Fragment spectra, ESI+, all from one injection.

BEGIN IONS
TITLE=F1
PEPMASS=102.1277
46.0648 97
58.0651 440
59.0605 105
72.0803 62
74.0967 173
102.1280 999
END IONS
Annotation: [M+H]+ of C6H15N, probably Triethylamine, CCN(CC)CC. Class: Organonitrogen compounds. Confidence 0.82. Retention 15.2 min.
Assigned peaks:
m/z 46.0648 C2H8N+ (C4H8 lost)
m/z 58.0651 C3H8N+ (C3H8 lost)
m/z 72.0803 C4H10N+ (C2H6 lost)
m/z 74.0967 C4H12N+ (C2H4 lost)
m/z 102.1280 C6H16N+ precursor
Chance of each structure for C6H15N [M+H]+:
Triethylamine, CCN(CC)CC (0.82)
something else (0.18)

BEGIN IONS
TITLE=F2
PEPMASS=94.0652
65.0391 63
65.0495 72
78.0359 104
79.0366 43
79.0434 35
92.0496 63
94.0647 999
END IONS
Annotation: Composition C6H8N+; not identified further. Retention 15.3 min.

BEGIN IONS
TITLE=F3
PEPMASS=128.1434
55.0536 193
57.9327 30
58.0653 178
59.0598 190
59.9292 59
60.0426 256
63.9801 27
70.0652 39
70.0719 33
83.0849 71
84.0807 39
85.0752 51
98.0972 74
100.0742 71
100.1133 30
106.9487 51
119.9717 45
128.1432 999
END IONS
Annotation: Composition C8H18N+; not identified further. This scan alone may not settle the call. Retention 15.4 min.

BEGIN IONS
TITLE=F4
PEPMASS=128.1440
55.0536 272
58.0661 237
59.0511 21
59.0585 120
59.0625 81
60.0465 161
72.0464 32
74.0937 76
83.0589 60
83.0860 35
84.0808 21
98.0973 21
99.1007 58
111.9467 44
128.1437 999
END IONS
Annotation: Losses from the precursor: C2H7N to 83.0860. Fragments with one fitting formula: 84.0808 C5H10N+, 83.0860 C6H11+, 55.0536 C4H7+. Retention 15.2 min.

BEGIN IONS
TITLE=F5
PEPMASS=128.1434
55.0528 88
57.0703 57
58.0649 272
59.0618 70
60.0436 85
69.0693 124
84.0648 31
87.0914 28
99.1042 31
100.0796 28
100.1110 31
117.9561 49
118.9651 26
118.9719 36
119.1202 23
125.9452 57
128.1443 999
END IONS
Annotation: Composition C8H18N+; not identified further. This scan alone may not settle the call. Retention 15.2 min.

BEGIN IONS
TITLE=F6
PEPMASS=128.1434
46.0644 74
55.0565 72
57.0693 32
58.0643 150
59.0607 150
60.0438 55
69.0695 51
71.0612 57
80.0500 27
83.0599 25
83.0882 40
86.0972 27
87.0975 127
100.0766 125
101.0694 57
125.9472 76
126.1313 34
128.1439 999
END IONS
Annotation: Composition C8H18N+; not identified further. This scan alone may not settle the call. Retention 15.2 min.

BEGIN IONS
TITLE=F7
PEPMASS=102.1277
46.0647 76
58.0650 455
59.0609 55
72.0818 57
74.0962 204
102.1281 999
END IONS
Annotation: [M+H]+ of C6H15N, probably Triethylamine, CCN(CC)CC. Class: Organonitrogen compounds. Confidence 0.82. Retention 15.4 min.
Assigned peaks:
m/z 46.0647 C2H8N+ (C4H8 lost)
m/z 58.0650 C3H8N+ (C3H8 lost)
m/z 74.0962 C4H12N+ (C2H4 lost)
m/z 102.1281 C6H16N+ precursor
Chance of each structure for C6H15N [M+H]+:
Triethylamine, CCN(CC)CC (0.82)
something else (0.18)

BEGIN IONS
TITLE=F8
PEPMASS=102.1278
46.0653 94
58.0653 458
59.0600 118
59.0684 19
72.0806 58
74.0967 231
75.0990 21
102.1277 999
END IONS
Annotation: [M+H]+ of C6H15N, probably Triethylamine, CCN(CC)CC. Class: Organonitrogen compounds. Confidence 0.82. Retention 15.3 min.
Assigned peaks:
m/z 46.0653 C2H8N+ (C4H8 lost)
m/z 58.0653 C3H8N+ (C3H8 lost)
m/z 72.0806 C4H10N+ (C2H6 lost)
m/z 74.0967 C4H12N+ (C2H4 lost)
m/z 102.1277 C6H16N+ precursor
Chance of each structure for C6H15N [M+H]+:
Triethylamine, CCN(CC)CC (0.82)
something else (0.18)

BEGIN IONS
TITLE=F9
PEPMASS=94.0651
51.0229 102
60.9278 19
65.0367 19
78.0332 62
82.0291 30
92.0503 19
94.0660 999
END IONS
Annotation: Ion C6H8N+, likely [M+H]+ of C6H7N; structure open. Confidence 0.74. Retention 15.2 min.
Assigned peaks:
m/z 51.0229 C4H3+ (C2H5N lost)
m/z 78.0332 C5H4N+ (CH4 lost)
m/z 94.0660 C6H8N+ precursor
Chance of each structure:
2-Methylpyridine, Cc1ccccn1 as [M+H]+ (0.17)
N-Methylpyridinium, C[n+]1ccccc1 as [M]+ (0.10)
Aniline, Nc1ccccc1 as [M+H]+ (0.07)
3-Methylpyridine, Cc1cccnc1 as [M+H]+ (0.05)
something else (0.61)

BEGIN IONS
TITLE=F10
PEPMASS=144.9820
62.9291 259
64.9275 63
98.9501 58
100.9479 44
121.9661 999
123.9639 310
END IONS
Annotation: Reads as inorganic or metal-containing ion. Confidence 0.80. Retention 15.3 min.

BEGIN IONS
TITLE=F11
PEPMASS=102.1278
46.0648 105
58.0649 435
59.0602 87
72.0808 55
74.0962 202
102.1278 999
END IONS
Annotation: [M+H]+ of C6H15N, probably Triethylamine, CCN(CC)CC. Class: Organonitrogen compounds. Confidence 0.82. Retention 15.2 min.
Assigned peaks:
m/z 46.0648 C2H8N+ (C4H8 lost)
m/z 58.0649 C3H8N+ (C3H8 lost)
m/z 72.0808 C4H10N+ (C2H6 lost)
m/z 74.0962 C4H12N+ (C2H4 lost)
m/z 102.1278 C6H16N+ precursor
Chance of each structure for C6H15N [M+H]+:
Triethylamine, CCN(CC)CC (0.82)
something else (0.18)

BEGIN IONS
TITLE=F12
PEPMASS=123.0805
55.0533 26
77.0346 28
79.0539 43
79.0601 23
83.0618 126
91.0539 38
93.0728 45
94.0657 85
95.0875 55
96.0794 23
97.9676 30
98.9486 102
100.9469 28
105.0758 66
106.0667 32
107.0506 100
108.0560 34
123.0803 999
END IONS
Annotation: Composition C8H11O+; not identified further. This scan alone may not settle the call. Retention 15.1 min.

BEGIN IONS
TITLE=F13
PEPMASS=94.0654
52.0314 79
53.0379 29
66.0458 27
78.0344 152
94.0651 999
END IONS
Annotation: Ion C6H8N+, likely [M+H]+ of C6H7N; structure open. This scan alone may not settle the call. Confidence 0.83. Retention 15.4 min.
Assigned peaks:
m/z 53.0379 C4H5+ (C2H3N lost)
m/z 78.0344 C5H4N+ (CH4 lost)
m/z 94.0651 C6H8N+ precursor
Chance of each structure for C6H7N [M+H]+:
2-Methylpyridine, Cc1ccccn1 (0.08)
3-Methylpyridine, Cc1cccnc1 (0.07)
4-Methylpyridine, Cc1ccncc1 (0.05)
something else (0.80)

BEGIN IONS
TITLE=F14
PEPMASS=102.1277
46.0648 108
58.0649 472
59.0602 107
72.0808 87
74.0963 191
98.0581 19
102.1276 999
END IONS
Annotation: [M+H]+ of C6H15N, probably Triethylamine, CCN(CC)CC. Class: Organonitrogen compounds. Confidence 0.82. Retention 15.2 min.
Assigned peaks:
m/z 46.0648 C2H8N+ (C4H8 lost)
m/z 58.0649 C3H8N+ (C3H8 lost)
m/z 72.0808 C4H10N+ (C2H6 lost)
m/z 74.0963 C4H12N+ (C2H4 lost)
m/z 102.1276 C6H16N+ precursor
Chance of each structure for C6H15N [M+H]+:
Triethylamine, CCN(CC)CC (0.82)
something else (0.18)

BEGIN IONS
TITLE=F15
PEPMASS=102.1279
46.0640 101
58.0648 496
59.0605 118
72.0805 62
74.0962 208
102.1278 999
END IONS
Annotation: [M+H]+ of C6H15N, probably Triethylamine, CCN(CC)CC. Class: Organonitrogen compounds. Confidence 0.82. Retention 15.3 min.
Assigned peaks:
m/z 58.0648 C3H8N+ (C3H8 lost)
m/z 72.0805 C4H10N+ (C2H6 lost)
m/z 74.0962 C4H12N+ (C2H4 lost)
m/z 102.1278 C6H16N+ precursor
Chance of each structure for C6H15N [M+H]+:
Triethylamine, CCN(CC)CC (0.82)
something else (0.18)

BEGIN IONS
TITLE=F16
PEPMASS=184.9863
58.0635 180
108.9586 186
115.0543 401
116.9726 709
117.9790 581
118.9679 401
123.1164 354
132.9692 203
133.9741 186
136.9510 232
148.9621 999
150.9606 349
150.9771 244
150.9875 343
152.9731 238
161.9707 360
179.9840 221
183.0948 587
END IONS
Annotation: Reads as inorganic or metal-containing ion. Confidence 0.65. Retention 15.3 min.

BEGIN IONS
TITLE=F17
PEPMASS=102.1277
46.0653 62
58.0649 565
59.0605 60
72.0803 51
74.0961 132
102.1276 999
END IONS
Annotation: [M+H]+ of C6H15N, probably Triethylamine, CCN(CC)CC. Confidence 0.82. Retention 15.2 min.
Assigned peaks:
m/z 46.0653 C2H8N+ (C4H8 lost)
m/z 58.0649 C3H8N+ (C3H8 lost)
m/z 72.0803 C4H10N+ (C2H6 lost)
m/z 74.0961 C4H12N+ (C2H4 lost)
m/z 102.1276 C6H16N+ precursor
Chance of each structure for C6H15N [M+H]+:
Triethylamine, CCN(CC)CC (0.82)
something else (0.18)

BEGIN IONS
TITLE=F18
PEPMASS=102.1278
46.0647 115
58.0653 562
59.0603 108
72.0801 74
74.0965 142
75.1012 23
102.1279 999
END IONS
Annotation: [M+H]+ of C6H15N, probably Triethylamine, CCN(CC)CC. Class: Organonitrogen compounds. Confidence 0.82. Retention 15.4 min.
Assigned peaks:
m/z 46.0647 C2H8N+ (C4H8 lost)
m/z 58.0653 C3H8N+ (C3H8 lost)
m/z 72.0801 C4H10N+ (C2H6 lost)
m/z 74.0965 C4H12N+ (C2H4 lost)
m/z 102.1279 C6H16N+ precursor
Chance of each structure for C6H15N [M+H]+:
Triethylamine, CCN(CC)CC (0.82)
something else (0.18)

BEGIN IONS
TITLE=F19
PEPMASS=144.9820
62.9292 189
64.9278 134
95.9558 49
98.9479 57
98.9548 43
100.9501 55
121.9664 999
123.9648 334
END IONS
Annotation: Reads as inorganic or metal-containing ion. Confidence 0.80. Retention 15.3 min.

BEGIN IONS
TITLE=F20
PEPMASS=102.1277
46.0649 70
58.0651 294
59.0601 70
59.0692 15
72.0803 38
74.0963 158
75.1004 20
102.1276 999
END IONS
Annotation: [M+H]+ of C6H15N, probably Triethylamine, CCN(CC)CC. Class: Organonitrogen compounds. Confidence 0.82. Retention 15.3 min.
Assigned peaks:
m/z 46.0649 C2H8N+ (C4H8 lost)
m/z 58.0651 C3H8N+ (C3H8 lost)
m/z 72.0803 C4H10N+ (C2H6 lost)
m/z 74.0963 C4H12N+ (C2H4 lost)
m/z 102.1276 C6H16N+ precursor
Chance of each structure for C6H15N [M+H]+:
Triethylamine, CCN(CC)CC (0.82)
something else (0.18)

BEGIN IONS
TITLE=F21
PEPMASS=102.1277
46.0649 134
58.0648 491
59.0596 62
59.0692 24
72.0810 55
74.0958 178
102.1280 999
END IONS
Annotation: [M+H]+ of C6H15N, probably Triethylamine, CCN(CC)CC. Class: Organonitrogen compounds. Confidence 0.82. Retention 15.3 min.
Assigned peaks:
m/z 46.0649 C2H8N+ (C4H8 lost)
m/z 58.0648 C3H8N+ (C3H8 lost)
m/z 72.0810 C4H10N+ (C2H6 lost)
m/z 74.0958 C4H12N+ (C2H4 lost)
m/z 102.1280 C6H16N+ precursor
Chance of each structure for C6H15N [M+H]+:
Triethylamine, CCN(CC)CC (0.82)
something else (0.18)

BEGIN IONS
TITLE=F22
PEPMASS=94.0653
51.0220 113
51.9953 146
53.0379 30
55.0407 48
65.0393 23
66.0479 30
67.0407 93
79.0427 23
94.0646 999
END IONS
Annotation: Ion C6H8N+, likely [M+H]+ of C6H7N; structure open. This scan alone may not settle the call. Confidence 0.91. Retention 15.3 min.
Assigned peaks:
m/z 51.0220 C4H3+ (C2H5N lost)
m/z 53.0379 C4H5+ (C2H3N lost)
m/z 65.0393 C5H5+ (CH3N lost)
m/z 94.0646 C6H8N+ precursor
Chance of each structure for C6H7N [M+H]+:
2-Methylpyridine, Cc1ccccn1 (0.40)
3-Methylpyridine, Cc1cccnc1 (0.15)
4-Methylpyridine, Cc1ccncc1 (0.14)
something else (0.31)

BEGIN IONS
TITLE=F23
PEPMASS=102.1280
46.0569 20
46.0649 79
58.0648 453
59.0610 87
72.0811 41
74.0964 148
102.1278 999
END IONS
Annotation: [M+H]+ of C6H15N, probably Triethylamine, CCN(CC)CC. Confidence 0.82. Retention 15.2 min.
Assigned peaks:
m/z 46.0649 C2H8N+ (C4H8 lost)
m/z 58.0648 C3H8N+ (C3H8 lost)
m/z 72.0811 C4H10N+ (C2H6 lost)
m/z 74.0964 C4H12N+ (C2H4 lost)
m/z 102.1278 C6H16N+ precursor
Chance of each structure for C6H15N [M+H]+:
Triethylamine, CCN(CC)CC (0.82)
something else (0.18)

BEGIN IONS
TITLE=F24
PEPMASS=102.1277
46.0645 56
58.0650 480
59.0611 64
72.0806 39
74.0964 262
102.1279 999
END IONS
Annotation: [M+H]+ of C6H15N, probably Triethylamine, CCN(CC)CC. Class: Organonitrogen compounds. Confidence 0.82. Retention 15.2 min.
Assigned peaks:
m/z 46.0645 C2H8N+ (C4H8 lost)
m/z 58.0650 C3H8N+ (C3H8 lost)
m/z 72.0806 C4H10N+ (C2H6 lost)
m/z 74.0964 C4H12N+ (C2H4 lost)
m/z 102.1279 C6H16N+ precursor
Chance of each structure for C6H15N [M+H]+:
Triethylamine, CCN(CC)CC (0.82)
something else (0.18)

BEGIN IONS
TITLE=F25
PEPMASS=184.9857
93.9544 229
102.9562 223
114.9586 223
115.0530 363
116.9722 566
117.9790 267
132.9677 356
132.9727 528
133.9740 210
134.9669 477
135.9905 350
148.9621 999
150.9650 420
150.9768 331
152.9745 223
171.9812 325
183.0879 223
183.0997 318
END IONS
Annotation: Reads as inorganic or metal-containing ion. Confidence 0.65. Retention 15.3 min.

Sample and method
Source: Dictyotales
Acquired on: UHPLC-ESI-MS qTof
Preparation in this study: Algal samples extracted, analysed by UHPLC-ESI-qTOF MS/MS.
Data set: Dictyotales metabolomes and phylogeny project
